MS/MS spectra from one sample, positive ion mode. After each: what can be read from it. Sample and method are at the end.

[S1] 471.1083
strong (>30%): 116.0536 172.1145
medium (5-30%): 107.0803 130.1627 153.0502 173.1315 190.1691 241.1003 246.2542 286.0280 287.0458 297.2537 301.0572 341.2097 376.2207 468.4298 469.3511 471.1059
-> Tentative composition C26H16N4NaO4+. Another ion of the same compound would help confirm this. Much of the strong signal is not assigned to this ion. Elutes at 7.1 min.

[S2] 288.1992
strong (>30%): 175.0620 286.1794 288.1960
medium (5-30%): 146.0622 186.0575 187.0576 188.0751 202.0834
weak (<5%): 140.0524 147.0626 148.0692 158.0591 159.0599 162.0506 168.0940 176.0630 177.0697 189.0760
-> Probably not a sample metabolite as such: calcium adduct ion, CaC17H30N+. Elutes at 5.8 min.

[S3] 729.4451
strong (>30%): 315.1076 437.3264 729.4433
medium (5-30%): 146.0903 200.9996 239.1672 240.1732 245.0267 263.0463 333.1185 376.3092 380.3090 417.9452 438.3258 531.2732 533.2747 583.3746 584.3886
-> Likely formula C36H66O13 ([M+Na]+, ion C36H66NaO13+). This scan alone may not settle the call. Elutes at 5.9 min.
Structure candidates for C36H66O13 [M+Na]+, most likely first: CCCCCCCCCCCC(CC(=O)OC(CCCCCCC)CC(=O)O)OC1OC(C)C(O)C(O)C1OC1OC(C)C(O)C(O)C1O (in silico) 0.16 | other 0.84
Fragment ions: 200.9996 C5H6NaO7+ | 531.2732 C24H44NaO11+

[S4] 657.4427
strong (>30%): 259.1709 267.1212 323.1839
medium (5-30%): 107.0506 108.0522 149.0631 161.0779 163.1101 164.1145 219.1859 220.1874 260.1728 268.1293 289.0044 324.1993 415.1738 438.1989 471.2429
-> Likely formula C39H60O8 ([M+H]+, ion C39H61O8+). This scan alone may not settle the call. Elutes at 6.2 min.
Structure candidates for C39H60O8 [M+H]+, most likely first: CC(C)(C)c1cc(CCC(=O)OCC(CO)(CO)COC(=O)CCc2cc(C(C)(C)C)c(O)c(C(C)(C)C)c2)cc(C(C)(C)C)c1O 0.45 | CC(C)(C)c1cc(CCC(=O)OCC(C)(COC(=O)CCc2cc(C(C)(C)C)c(O)c(C(C)(C)C)c2)C(O)O)cc(C(C)(C)C)c1O 0.05 | other 0.50
Fragment ions: 107.0506 C7H7O+ | 163.1101 C11H15O+ | 259.1709 C17H23O2+ | 267.1212 C14H19O5+ | 323.1839 C18H27O5+ | 415.1738 C23H27O7+ | 471.2429 C27H35O7+

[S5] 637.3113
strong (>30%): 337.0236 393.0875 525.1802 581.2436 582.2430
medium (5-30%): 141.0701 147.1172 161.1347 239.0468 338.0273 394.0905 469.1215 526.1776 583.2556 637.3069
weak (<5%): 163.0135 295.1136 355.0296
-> Tentative composition C33H51O8P2+. Elutes at 6.3 min.
Structure candidates for C33H50O8P2 [M+H]+, most likely first: CC(C)(C)c1ccc(OP2(=O)OCC3(CO2)COP(=O)(Oc2ccc(C(C)(C)C)cc2C(C)(C)C)OC3)c(C(C)(C)C)c1 0.47 | other 0.53
Fragment ions: 141.0701 C11H9+ | 147.1172 C11H15+ | 163.0135 C5H8O4P+ | 295.1136 C22H15O+ | 393.0875 C15H23O8P2+ | 469.1215 C21H27O8P2+ | 525.1802 C25H35O8P2+ | 581.2436 C29H43O8P2+ loss of C4H8 | 583.2556 C29H45O8P2+ loss of C4H6 | 637.3069 C33H51O8P2+ precursor

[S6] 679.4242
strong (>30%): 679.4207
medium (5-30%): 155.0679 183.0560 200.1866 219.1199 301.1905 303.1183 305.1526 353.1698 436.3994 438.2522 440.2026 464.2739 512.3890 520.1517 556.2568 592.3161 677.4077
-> Tentative composition C39H60NaO8+. Another ion of the same compound would help confirm this. Elutes at 6.2 min.

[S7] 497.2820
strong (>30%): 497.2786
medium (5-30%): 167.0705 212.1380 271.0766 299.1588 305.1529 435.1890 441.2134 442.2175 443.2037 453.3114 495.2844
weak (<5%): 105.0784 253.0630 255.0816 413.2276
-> Ion formula C28H43NaO4P+; adduct and structure open. Another ion of the same compound would help confirm this. Elutes at 6.0 min.

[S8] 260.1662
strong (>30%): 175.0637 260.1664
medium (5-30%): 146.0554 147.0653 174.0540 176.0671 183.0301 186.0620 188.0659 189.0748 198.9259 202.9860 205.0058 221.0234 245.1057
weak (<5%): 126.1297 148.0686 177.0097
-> [M+H]+ of C16H21NO2, probably 2-heptyl-3-hydroxy-4(1H)-Quinolone, CCCCCCCc1nc2ccccc2c(O)c1O. Elutes at 5.7 min.

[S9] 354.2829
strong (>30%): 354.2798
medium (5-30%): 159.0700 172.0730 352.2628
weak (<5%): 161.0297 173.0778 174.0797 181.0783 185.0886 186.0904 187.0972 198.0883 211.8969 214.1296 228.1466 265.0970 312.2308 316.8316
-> Tentative composition C24H36NO+. This scan alone may not settle the call. Elutes at 5.8 min.

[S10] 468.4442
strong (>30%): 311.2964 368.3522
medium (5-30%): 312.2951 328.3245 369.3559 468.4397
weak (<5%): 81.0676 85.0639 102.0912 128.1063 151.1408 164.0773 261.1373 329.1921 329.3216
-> Tentatively CCCCCCCCCCCCCCCCCC(=O)OCCN1C(C)(C)CC(O)CC1(C)C or a related isomer (C29H57NO3, [M+H]+). Elutes at 5.8 min.
Structure candidates for C29H57NO3 [M+H]+, most likely first: CCCCCCCCCCCCCCCCCC(=O)OCCN1C(C)(C)CC(O)CC1(C)C 0.67 | other 0.33
Fragment ions: 102.0912 C5H12NO+ | 311.2964 C20H39O2+ | 328.3245 C20H42NO2+ | 368.3522 C23H46NO2+ | 468.4397 C29H58NO3+ precursor

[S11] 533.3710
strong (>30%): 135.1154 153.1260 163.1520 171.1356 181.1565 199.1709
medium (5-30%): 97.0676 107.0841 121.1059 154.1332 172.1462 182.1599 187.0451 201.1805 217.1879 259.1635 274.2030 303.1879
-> Tentatively CCCCCCCCCC(CC(=O)OC(CCCCCCC)CC(=O)O)OC1OC(C)C(O)C(O)C1O or a related isomer (C28H52O9, [M+H]+). Class: Fatty Acyls. Elutes at 5.9 min.
Structure candidates for C28H52O9 [M+H]+, most likely first: CCCCCCCCCC(CC(=O)OC(CCCCCCC)CC(=O)O)OC1OC(C)C(O)C(O)C1O 0.26 | CCCCCCCCCC(CC(=O)O)OC(=O)CC(CCCCCCC)OC1OC(C)C(O)C(O)C1O 0.18 | other 0.56
Fragment ions: 107.0841 C8H11+ | 135.1154 C10H15+ | 153.1260 C10H17O+ | 181.1565 C12H21O+ | 187.0451 C4H11O8+ | 199.1709 C12H23O2+

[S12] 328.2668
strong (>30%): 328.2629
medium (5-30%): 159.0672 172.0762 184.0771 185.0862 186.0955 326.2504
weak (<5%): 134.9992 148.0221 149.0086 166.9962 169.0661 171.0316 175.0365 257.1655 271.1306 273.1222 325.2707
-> Tentative composition C22H34NO+. This scan alone may not settle the call. Elutes at 5.6 min.

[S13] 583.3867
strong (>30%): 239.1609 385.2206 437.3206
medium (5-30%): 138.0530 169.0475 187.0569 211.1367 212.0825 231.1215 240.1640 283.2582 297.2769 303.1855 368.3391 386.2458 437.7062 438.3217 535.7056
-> Likely formula C30H56O9 ([M+Na]+, ion C30H56NaO9+). This scan alone may not settle the call. Elutes at 6.4 min.
Structure candidates for C30H56O9 [M+Na]+, most likely first: CCCCCCCCCC(CC(=O)O)OC(=O)CC(CCCCCCCCC)OC1OC(C)C(O)C(O)C1O 0.40 | other 0.60
Fragment ions: 187.0569 C6H12NaO5+ | 239.1609 C12H24NaO3+ | 297.2769 C19H37O2+ | 437.3206 C24H46NaO5+

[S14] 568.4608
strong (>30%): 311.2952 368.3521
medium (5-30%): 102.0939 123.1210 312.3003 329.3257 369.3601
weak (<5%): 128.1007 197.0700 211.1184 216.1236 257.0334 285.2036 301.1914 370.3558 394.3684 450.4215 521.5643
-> Likely formula C33H61NO6 ([M+H]+, ion C33H62NO6+). Elutes at 5.9 min.
Structure candidates for C33H61NO6 [M+H]+, most likely first: CCCCCCCCCCCCCCCCCC(=O)OCCN1C(C)(C)CC(OC(=O)CCC(=O)O)CC1(C)C (in silico) 0.22 | other 0.78
Fragment ions: 311.2952 C20H39O2+ | 368.3521 C23H46NO2+ | 394.3684 C25H48NO2+

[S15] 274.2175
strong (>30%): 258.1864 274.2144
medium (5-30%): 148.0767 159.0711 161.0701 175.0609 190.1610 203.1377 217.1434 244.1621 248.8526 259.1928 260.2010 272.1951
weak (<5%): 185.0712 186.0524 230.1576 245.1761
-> Likely formula C18H27NO ([M+H]+, ion C18H28NO+). This scan alone may not settle the call. Elutes at 6.1 min.
Structure candidates for C18H27NO [M+H]+, most likely first: CCc1cc2c3c(c1O)C(C)(C)CCN3CCC2(C)C 0.11 | 5,7-ditert-butyl-2-propan-2-yl-1,3-benzoxazole, CC(C)c1nc2cc(C(C)(C)C)cc(C(C)(C)C)c2o1 0.11 | CC(C)(C)c1cc(C2=NCCC2)cc(C(C)(C)C)c1O (in silico) 0.04 | other 0.74
Fragment ions: 148.0767 C9H10NO+ | 190.1610 C13H20N+ loss of C5H8O | 258.1864 C17H24NO+ loss of CH4 | 260.2010 C17H26NO+ loss of CH2 | 274.2144 C18H28NO+ precursor

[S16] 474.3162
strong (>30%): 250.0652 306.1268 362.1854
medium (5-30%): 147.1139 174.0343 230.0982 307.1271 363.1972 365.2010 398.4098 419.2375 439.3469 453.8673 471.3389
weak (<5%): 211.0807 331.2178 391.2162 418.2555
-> Likely formula C28H44NO3P ([M+H]+, ion C28H45NO3P+). Elutes at 6.6 min.
Structure candidates for C28H44NO3P [M+H]+, most likely first: CC(C)(C)c1ccc(OP(N)(=O)Oc2ccc(C(C)(C)C)cc2C(C)(C)C)c(C(C)(C)C)c1 (in silico) 0.15 | other 0.85
Fragment ions: 230.0982 C17H12N+ | 306.1268 C16H21NO3P+ | 362.1854 C20H29NO3P+

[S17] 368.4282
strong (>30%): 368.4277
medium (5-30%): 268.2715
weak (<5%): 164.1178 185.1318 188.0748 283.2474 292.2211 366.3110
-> Tentative composition C25H54N+. This scan alone may not settle the call. Elutes at 6.9 min.

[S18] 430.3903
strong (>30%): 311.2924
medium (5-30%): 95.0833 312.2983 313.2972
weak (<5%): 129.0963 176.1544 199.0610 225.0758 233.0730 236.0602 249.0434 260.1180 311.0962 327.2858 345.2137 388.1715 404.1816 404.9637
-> Tentatively bis(2-hydroxyethyl)-methyl-(2-octadecanoyloxyethyl)azanium, CCCCCCCCCCCCCCCCCC(=O)OCC[N+](C)(CCO)CCO or a related isomer (C25H52NO4, [M]+). Elutes at 5.5 min.
Structure candidates, most likely first: bis(2-hydroxyethyl)-methyl-(2-octadecanoyloxyethyl)azanium, CCCCCCCCCCCCCCCCCC(=O)OCC[N+](C)(CCO)CCO as [M]+ 0.58 | 2-(2-prop-2-enoxyethoxy)ethyl octadecanoate, C=CCOCCOCCOC(=O)CCCCCCCCCCCCCCCCC as [M+NH4]+ 0.04 | 2-[2-[2-(methylamino)ethoxy]ethoxy]ethyl octadecanoate, CCCCCCCCCCCCCCCCCC(=O)OCCOCCOCCNC as [M+H]+ 0.03 | other 0.35
Fragment ions: 311.2924 C20H39O2+

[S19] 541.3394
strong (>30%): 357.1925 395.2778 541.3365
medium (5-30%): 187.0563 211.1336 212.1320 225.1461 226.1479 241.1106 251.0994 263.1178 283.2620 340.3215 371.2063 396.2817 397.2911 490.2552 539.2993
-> Likely formula C27H50O9 ([M+Na]+, ion C27H50NaO9+). This scan alone may not settle the call. Elutes at 5.6 min.
Structure candidates for C27H50O9 [M+Na]+, most likely first: CCCCCCCCC(CC(=O)OC(CCCCCCC)CC(=O)O)OC1OC(C)C(O)C(O)C1O 0.05 | CCCCCCCCC(CC(=O)O)OC(=O)CC(CCCCCCC)OC1OC(C)C(O)C(O)C1O (in silico) 0.05 | other 0.90
Fragment ions: 211.1336 C12H19O3+ | 283.2620 C18H35O2+ | 395.2778 C21H40NaO5+ | 541.3365 C27H50NaO9+ precursor

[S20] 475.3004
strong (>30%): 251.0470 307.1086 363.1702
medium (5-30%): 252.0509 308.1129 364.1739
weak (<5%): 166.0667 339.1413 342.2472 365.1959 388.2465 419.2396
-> Likely formula C28H43O4P ([M+H]+, ion C28H44O4P+). Class: Organic phosphoric acids and derivatives. Elutes at 6.0 min.
Structure candidates for C28H43O4P [M+H]+, most likely first: bis(2,4-ditert-butylphenyl) hydrogen phosphate, CC(C)(C)c1ccc(OP(=O)(O)Oc2ccc(C(C)(C)C)cc2C(C)(C)C)c(C(C)(C)C)c1 0.30 | bis(2,6-ditert-butylphenyl) hydrogen phosphate, CC(C)(C)c1cccc(C(C)(C)C)c1OP(=O)(O)Oc1c(C(C)(C)C)cccc1C(C)(C)C 0.07 | CC(C)(C)CC(C)(C)c1ccc(OP(=O)(O)Oc2ccc(C(C)(C)CC(C)(C)C)cc2)cc1 0.04 | bis(3,5-ditert-butylphenyl) hydrogen phosphate, CC(C)(C)c1cc(OP(=O)(O)Oc2cc(C(C)(C)C)cc(C(C)(C)C)c2)cc(C(C)(C)C)c1 0.03 | other 0.56
Fragment ions: 307.1086 C16H20O4P+ | 363.1702 C20H28O4P+

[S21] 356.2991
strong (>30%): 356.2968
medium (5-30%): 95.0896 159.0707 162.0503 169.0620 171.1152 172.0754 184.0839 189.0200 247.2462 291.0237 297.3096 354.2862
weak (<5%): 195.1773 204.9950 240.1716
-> Tentative composition C24H38NO+. This scan alone may not settle the call. Elutes at 6.2 min.

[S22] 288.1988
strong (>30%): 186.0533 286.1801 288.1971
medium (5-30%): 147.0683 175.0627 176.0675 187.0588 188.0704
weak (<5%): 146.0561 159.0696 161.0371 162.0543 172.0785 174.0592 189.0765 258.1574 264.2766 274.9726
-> Probably not a sample metabolite as such: calcium adduct ion, CaC17H30N+. Elutes at 7.1 min.

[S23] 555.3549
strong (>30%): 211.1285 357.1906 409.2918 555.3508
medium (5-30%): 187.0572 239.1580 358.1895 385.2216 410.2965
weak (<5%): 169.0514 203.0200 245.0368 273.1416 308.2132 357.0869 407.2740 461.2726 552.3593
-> Tentatively CCCCCCCCCC(CC(=O)O)OC(=O)CC(CCCCCCC)OC1OC(C)C(O)C(O)C1O or a related isomer (C28H52O9, [M+Na]+). Class: Fatty Acyls. Elutes at 5.9 min.
Structure candidates for C28H52O9 [M+Na]+, most likely first: CCCCCCCCCC(CC(=O)O)OC(=O)CC(CCCCCCC)OC1OC(C)C(O)C(O)C1O 0.41 | CCCCCCCCCC(CC(=O)OC(CCCCCCC)CC(=O)O)OC1OC(C)C(O)C(O)C1O 0.14 | other 0.45
Fragment ions: 169.0514 C8H9O4+ | 187.0572 C6H12NaO5+ | 203.0200 C7H7O7+ | 211.1285 C10H20NaO3+ | 407.2740 C22H40NaO5+ | 409.2918 C22H42NaO5+ | 555.3508 C28H52NaO9+ precursor

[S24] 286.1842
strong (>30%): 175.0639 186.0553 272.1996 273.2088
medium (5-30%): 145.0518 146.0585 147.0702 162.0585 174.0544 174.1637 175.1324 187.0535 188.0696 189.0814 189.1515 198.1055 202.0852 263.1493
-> Tentative composition C18H24NO2+. This scan alone may not settle the call. Elutes at 6.4 min.
Structure candidates for C18H23NO2 [M+H]+, most likely first: CCCCCC=CCc1c(C)c(O)c2ccccc2[n+]1[O-] 0.20 | 1-hydroxy-2-(non-1-en-1-yl)quinolin-4-one, CCCCCCCC=Cc1cc(=O)c2ccccc2n1O 0.05 | other 0.75
Fragment ions: 146.0585 C9H8NO+ | 174.0544 C10H8NO2+ | 186.0553 C11H8NO2+ | 188.0696 C11H10NO2+ loss of C7H14 | 202.0852 C12H12NO2+ loss of C6H12

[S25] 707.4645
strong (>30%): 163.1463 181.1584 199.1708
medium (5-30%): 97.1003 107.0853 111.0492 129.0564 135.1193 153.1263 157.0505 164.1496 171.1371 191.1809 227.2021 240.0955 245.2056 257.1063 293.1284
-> Tentative composition C36H67O13+. This scan alone may not settle the call. Elutes at 6.0 min.
Structure candidates for C36H66O13 [M+H]+, most likely first: CCCCCCCCCC(CC(=O)O)OC(=O)CC(CCCCCCCCC)OC1OC(C)C(O)C(O)C1OC1OC(C)C(O)C(O)C1O 0.14 | other 0.86
Fragment ions: 97.1003 C7H13+ | 107.0853 C8H11+ | 129.0564 C6H9O3+ | 153.1263 C10H17O+ | 157.0505 C7H9O4+ | 163.1463 C12H19+ | 171.1371 C10H19O2+ | 181.1584 C12H21O+ | 191.1809 C14H23+ | 199.1708 C12H23O2+ | 227.2021 C14H27O2+

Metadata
Source: Pseudomonas aeruginosa
Mass spectrometer: microTOF LC
Preparation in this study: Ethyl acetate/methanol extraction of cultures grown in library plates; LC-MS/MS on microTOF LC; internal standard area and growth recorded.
Extract: ethyl acetate/methanol
Strain: PA14
Genotype: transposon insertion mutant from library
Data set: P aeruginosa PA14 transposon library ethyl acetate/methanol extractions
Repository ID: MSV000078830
